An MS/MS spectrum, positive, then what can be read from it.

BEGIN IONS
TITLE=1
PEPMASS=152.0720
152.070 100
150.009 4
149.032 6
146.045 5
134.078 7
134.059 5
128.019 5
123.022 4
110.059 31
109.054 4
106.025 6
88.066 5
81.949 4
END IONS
Tentative composition C8H10NO2+. A better scan would help confirm this. Eluted at 41 s.

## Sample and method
Organism or sample type: Homo sapiens
Instrument: impact
Preparation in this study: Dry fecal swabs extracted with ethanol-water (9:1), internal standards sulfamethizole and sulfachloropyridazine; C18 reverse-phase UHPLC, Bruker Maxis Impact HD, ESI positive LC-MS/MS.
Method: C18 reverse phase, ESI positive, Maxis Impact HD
Clinical group: healthy
Material: feces
Extract: ethanol-water (9:1)
Time: day 18
Project: Malawi Legume Study
Tags: Stool, metabolomics
